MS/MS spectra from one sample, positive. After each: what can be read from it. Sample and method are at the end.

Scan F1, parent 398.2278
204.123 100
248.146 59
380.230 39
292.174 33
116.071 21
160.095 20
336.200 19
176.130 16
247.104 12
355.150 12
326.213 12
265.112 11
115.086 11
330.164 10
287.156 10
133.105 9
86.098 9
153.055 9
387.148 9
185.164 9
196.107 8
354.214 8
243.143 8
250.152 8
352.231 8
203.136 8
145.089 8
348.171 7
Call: Neutral losses: C5H8 to 330.164. Small ions: 116.071 C5H10NO2+, 115.086 C5H11N2O+, 86.098 C5H12N+. Elutes at 143 s.

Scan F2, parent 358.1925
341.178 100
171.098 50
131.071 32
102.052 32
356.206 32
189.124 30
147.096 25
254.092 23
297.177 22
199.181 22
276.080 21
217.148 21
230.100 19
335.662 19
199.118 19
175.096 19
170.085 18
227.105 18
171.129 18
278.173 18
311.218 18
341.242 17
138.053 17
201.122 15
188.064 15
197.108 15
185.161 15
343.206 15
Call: No confident match or formula. Elutes at 128 s.

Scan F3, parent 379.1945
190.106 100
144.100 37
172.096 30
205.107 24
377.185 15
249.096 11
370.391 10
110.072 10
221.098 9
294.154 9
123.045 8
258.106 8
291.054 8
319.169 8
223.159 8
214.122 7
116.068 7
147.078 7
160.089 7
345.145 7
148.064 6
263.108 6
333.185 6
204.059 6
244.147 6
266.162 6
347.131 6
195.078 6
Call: Composition C15H32NaO9+; not identified further. This ion alone may not settle the call. Some main peaks are unassigned, so the spectrum may be mixed. Elutes at 126 s.

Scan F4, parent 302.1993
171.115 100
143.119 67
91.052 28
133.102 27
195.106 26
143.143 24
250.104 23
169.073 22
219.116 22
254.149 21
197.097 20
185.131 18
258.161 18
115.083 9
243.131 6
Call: Candidate ion formulas, none certain: C14H29N3O2P+, score 0.10. Elutes at 139 s.

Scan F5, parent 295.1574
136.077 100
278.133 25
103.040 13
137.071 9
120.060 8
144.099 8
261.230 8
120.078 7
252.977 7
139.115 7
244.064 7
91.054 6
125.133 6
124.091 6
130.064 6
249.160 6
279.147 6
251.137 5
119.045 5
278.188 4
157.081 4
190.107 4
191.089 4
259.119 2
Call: Candidate ion formulas, none certain: C14H23N4OS+, score 0.38. Neutral losses: NH3 to 278.133. Small ions: 125.133 C9H17+. Elutes at 128 s.

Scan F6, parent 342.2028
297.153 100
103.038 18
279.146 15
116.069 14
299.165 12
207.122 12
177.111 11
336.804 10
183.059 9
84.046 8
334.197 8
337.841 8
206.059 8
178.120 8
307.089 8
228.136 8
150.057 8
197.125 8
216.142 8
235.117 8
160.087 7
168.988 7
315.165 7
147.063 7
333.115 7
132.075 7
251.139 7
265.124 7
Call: Small ions: 116.069 C5H10NO2+, 103.038 C4H7O3+, 84.046 C4H6NO+. Elutes at 130 s.

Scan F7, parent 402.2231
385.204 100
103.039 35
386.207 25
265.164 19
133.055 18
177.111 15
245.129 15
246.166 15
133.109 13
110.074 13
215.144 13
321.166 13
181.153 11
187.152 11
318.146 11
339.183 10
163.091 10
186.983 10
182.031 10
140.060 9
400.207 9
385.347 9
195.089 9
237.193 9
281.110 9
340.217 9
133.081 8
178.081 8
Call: Small ions: 103.039 C4H7O3+. Elutes at 147 s.

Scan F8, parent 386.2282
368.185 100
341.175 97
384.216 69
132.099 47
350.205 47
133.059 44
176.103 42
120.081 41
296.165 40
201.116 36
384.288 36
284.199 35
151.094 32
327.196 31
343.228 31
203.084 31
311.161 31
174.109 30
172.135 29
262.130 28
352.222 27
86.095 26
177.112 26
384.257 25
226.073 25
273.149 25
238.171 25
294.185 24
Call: Neutral losses: 2 H2O to 350.205. Small ions: 172.135 C9H18NO2+, 86.095 C5H12N+. Often a marker: 86.095 (leucine or isoleucine immonium); isomers are possible. Elutes at 136 s.

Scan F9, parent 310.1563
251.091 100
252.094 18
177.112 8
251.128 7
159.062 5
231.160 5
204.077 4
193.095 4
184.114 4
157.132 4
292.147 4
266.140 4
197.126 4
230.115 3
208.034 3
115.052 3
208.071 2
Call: Candidate ion formulas, none certain: C18H20N3O2+, score 0.23. Elutes at 144 s.

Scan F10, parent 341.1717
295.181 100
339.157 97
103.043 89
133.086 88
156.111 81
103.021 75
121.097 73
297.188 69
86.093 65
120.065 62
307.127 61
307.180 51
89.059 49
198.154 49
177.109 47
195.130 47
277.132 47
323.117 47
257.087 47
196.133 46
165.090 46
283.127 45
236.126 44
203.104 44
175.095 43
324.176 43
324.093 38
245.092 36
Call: Small ions: 120.065 C4H10NO3+, 89.059 C4H9O2+. Often a marker: 89.059 (polyethylene glycol unit); isomers are possible. Elutes at 143 s.

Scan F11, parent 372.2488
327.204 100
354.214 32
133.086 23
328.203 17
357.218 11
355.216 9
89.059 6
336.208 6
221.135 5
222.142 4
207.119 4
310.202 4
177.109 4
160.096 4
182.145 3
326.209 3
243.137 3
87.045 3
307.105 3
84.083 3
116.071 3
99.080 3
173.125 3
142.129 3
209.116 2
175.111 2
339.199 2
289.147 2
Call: Candidate ion formulas, none certain: C18H34N3O5+, score 0.09. Small ions: 89.059 C4H9O2+. Elutes at 135 s.

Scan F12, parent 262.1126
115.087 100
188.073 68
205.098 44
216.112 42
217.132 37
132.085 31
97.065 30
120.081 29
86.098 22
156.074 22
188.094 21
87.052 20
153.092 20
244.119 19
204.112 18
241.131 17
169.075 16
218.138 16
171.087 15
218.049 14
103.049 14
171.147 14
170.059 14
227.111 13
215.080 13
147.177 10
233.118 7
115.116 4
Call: Small ions: 86.098 C5H12N+. Often a marker: 86.098 (leucine or isoleucine immonium); isomers are possible. Elutes at 123 s.

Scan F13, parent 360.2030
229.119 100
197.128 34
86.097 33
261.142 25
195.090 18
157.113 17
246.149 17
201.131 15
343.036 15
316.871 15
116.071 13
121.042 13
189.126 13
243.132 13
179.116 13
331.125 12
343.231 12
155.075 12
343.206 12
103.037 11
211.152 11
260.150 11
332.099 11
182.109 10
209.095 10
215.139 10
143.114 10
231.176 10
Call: Small ions: 116.071 C5H10NO2+, 86.097 C5H12N+. Often a marker: 86.097 (leucine or isoleucine immonium); isomers are possible. Elutes at 146 s.

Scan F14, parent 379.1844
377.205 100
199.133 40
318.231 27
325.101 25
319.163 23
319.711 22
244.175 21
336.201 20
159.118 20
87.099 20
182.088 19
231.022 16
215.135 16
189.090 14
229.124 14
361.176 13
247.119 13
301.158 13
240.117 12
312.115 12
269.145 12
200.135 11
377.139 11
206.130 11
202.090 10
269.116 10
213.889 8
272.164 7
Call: Neutral losses: H2O to 361.176, C2H4O2 to 319.163. Elutes at 135 s.

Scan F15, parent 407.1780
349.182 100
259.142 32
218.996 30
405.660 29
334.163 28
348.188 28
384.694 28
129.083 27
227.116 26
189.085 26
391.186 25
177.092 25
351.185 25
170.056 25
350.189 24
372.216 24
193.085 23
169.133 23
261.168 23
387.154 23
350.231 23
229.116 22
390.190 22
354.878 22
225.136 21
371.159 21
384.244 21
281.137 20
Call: Neutral losses: 2 H2O to 371.159, C6H12O6 to 227.116. Elutes at 145 s.

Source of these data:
Organism: Homo sapiens
MS platform: maXis
Preparation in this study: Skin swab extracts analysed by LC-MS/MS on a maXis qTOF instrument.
Sample metadata: material: skin swab extract
Dataset: skin swabs
